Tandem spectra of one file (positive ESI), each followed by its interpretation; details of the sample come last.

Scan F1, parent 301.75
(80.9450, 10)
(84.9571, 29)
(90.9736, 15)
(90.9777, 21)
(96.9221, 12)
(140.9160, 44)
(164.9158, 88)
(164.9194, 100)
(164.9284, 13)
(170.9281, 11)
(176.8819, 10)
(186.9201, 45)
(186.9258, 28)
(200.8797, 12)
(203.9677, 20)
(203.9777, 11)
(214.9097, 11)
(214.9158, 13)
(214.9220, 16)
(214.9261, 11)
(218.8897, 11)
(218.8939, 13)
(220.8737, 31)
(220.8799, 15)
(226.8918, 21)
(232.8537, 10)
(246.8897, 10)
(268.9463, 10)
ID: Reads as inorganic or metal-containing ion. Confidence 0.80. Eluted at 2.4 min.

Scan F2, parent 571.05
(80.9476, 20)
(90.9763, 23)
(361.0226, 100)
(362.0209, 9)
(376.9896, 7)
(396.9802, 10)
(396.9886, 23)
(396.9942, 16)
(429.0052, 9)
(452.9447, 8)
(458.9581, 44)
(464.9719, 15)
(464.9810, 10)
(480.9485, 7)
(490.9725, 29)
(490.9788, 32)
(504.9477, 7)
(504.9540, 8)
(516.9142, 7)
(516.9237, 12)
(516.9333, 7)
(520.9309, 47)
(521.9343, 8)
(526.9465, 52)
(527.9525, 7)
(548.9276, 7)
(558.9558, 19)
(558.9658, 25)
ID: Reads as inorganic or metal-containing ion. Confidence 0.80. Eluted at 2.4 min.

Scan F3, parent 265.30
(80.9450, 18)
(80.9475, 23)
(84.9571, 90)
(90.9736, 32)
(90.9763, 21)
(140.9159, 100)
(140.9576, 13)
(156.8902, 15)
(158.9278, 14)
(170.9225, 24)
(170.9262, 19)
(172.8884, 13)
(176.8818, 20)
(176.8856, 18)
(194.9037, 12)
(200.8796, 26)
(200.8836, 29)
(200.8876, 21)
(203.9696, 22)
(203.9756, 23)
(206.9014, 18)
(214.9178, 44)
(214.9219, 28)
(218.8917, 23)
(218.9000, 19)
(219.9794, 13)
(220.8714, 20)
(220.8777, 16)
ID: Reads as inorganic or metal-containing ion. Confidence 0.80. Eluted at 2.4 min.

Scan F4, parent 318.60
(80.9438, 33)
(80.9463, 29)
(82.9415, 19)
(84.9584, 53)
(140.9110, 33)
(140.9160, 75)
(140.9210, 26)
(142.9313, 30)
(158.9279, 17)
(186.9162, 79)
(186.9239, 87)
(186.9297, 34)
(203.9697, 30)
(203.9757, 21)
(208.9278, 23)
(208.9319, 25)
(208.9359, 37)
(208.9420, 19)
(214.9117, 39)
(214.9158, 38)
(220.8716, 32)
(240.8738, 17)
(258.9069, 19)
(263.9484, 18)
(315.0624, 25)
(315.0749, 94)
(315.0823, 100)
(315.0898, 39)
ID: Reads as inorganic or metal-containing ion. Confidence 0.65. Eluted at 2.4 min.

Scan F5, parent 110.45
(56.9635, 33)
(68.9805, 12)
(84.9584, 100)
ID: Reads as inorganic or metal-containing ion. Confidence 0.80. Eluted at 2.4 min.

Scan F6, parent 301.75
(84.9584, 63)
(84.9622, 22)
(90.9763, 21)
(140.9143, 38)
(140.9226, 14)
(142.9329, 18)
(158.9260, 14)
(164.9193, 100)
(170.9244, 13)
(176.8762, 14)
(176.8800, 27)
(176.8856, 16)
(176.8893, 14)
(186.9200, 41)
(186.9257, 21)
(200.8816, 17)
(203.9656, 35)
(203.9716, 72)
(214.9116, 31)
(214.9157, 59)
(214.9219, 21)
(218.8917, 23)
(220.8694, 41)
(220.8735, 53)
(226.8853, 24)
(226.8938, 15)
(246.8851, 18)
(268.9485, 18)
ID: Reads as inorganic or metal-containing ion. Confidence 0.80. Eluted at 2.4 min.

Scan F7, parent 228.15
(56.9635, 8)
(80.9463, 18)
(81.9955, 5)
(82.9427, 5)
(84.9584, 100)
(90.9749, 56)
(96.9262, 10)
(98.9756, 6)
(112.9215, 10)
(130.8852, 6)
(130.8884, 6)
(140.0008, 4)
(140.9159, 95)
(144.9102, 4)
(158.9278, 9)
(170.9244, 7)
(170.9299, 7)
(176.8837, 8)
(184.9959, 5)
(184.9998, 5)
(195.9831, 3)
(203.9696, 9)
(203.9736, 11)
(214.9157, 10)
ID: Reads as inorganic or metal-containing ion. Confidence 0.80. Eluted at 2.4 min.

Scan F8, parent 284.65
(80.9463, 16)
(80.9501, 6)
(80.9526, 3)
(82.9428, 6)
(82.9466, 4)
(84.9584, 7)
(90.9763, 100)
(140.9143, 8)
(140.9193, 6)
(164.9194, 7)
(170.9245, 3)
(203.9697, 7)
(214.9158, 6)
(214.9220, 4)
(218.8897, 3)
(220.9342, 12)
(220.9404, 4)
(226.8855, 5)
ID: Reads as inorganic or metal-containing ion. Confidence 0.80. Eluted at 2.4 min.

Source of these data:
Species named by the depositors: Water
Method: in-house method, reversed-phase LC-HRMS
Material: river water passive sampler extract
